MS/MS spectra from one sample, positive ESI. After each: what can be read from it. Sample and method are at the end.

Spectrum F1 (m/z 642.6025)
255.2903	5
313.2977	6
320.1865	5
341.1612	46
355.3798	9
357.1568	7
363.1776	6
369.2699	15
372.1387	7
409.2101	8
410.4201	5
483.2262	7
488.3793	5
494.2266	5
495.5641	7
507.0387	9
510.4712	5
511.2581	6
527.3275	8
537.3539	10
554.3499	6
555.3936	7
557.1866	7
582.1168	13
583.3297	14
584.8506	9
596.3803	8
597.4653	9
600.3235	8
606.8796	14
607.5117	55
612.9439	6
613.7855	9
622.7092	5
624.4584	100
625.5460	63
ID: Ion formula probably C39H80NO5+. RT = 25.1 min

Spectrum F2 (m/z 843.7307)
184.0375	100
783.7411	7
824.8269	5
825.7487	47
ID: Likely the lipid SM 44:1;O2 (C49H99N2O6P, [M+H]+). A better scan would help confirm this. Estimated probability 0.77. RT = 25.1 min.
Annotated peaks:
184.0375 = C4H11NO5P+

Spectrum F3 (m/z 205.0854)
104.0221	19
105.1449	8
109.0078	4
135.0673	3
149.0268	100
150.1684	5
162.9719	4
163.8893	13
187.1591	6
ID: Ion formula probably C12H13O3+. A better scan would help confirm this. Much of the strong signal is not assigned to this ion. RT = 25.2 min

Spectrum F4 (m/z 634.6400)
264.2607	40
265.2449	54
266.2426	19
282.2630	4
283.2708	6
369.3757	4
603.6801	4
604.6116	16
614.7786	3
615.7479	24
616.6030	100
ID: Ion formula probably C42H82NO2+. What was isolated is the M+2 isotope of that ion. RT = 25.2 min

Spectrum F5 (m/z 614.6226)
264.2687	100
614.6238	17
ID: Likely the lipid Cer 42:1;O2 (C42H83NO3, [M+H-2H2O]+). Estimated probability 0.88. RT = 25.3 min.
Annotated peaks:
264.2687 = C18H34N+
614.6238 = precursor

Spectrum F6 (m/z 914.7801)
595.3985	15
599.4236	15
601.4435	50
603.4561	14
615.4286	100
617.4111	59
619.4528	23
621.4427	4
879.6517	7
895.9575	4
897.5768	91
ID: Composition C57H104NO7+; not identified further. A better scan would help confirm this. Much of the strong signal is not assigned to this ion. RT = 25.3 min

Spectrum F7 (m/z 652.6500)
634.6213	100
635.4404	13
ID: Ion formula probably C42H84NO3+. What was isolated is the M+2 isotope of that ion. RT = 25.3 min

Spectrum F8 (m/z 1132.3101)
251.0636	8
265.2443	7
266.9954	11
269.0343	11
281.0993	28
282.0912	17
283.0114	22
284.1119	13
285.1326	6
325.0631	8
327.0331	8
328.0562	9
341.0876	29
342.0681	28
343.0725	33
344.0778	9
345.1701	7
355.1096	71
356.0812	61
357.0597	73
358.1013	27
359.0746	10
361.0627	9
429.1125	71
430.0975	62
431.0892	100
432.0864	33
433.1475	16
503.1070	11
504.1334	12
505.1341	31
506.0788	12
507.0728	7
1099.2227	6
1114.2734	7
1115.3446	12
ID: Likely siloxane background ion. A better scan would help confirm this. Estimated probability 0.93. RT = 25.4 min

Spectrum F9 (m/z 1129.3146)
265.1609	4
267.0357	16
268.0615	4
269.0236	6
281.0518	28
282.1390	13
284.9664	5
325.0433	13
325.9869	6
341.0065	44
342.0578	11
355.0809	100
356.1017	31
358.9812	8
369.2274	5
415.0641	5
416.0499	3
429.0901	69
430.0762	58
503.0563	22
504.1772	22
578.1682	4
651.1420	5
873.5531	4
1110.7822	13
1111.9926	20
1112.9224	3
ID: Likely siloxane background ion. A better scan would help confirm this. Estimated probability 0.93. RT = 25.5 min

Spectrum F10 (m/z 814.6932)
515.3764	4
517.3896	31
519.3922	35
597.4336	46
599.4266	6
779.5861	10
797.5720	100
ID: Ion formula probably C51H92NO6+. A better scan would help confirm this. Much of the strong signal is not assigned to this ion. RT = 25.6 min

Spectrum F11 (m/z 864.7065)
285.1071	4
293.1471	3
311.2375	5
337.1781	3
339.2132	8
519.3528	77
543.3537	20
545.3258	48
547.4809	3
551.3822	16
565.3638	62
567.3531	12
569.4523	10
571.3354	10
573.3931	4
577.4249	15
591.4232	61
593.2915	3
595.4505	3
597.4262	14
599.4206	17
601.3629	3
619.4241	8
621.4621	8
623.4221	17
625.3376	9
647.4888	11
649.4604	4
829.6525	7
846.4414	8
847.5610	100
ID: Ion formula probably C55H94NO6+. RT = 25.7 min

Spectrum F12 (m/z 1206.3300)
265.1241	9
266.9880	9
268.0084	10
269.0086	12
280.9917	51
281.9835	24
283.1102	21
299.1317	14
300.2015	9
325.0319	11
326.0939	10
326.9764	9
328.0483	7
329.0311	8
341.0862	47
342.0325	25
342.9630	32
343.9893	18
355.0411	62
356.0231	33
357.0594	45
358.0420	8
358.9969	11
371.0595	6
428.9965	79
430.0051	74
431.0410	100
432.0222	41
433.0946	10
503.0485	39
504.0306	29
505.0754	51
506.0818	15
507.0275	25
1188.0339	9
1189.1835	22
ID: Likely siloxane background ion. A better scan would help confirm this. Estimated probability 0.93. RT = 25.8 min

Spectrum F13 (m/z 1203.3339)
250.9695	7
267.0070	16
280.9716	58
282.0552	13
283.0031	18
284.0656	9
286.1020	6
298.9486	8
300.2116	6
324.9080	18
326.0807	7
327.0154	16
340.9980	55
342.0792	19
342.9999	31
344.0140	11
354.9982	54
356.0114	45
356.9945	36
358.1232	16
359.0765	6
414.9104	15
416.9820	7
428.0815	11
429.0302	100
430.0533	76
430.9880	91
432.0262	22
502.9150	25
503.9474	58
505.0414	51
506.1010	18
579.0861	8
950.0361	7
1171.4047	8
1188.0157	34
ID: Likely siloxane background ion. A better scan would help confirm this. Estimated probability 0.93. RT = 25.8 min

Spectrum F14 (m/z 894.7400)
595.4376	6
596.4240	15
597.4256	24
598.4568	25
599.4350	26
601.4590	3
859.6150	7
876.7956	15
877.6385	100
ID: Ion formula probably C57H98NO6+. What was isolated is the M+2 isotope of that ion. RT = 25.9 min

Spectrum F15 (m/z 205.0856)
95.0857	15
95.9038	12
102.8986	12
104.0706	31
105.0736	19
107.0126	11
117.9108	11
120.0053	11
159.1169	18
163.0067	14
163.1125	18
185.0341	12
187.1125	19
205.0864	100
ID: Composition C12H13O3+; not identified further. A better scan would help confirm this. RT = 25.9 min

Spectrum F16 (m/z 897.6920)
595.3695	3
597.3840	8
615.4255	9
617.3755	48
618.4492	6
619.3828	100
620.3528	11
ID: Composition C57H94NaO6+; not identified further. A better scan would help confirm this. RT = 25.9 min

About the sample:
Organism: Homo sapiens
MS platform: LTQ Velos ETD
Preparation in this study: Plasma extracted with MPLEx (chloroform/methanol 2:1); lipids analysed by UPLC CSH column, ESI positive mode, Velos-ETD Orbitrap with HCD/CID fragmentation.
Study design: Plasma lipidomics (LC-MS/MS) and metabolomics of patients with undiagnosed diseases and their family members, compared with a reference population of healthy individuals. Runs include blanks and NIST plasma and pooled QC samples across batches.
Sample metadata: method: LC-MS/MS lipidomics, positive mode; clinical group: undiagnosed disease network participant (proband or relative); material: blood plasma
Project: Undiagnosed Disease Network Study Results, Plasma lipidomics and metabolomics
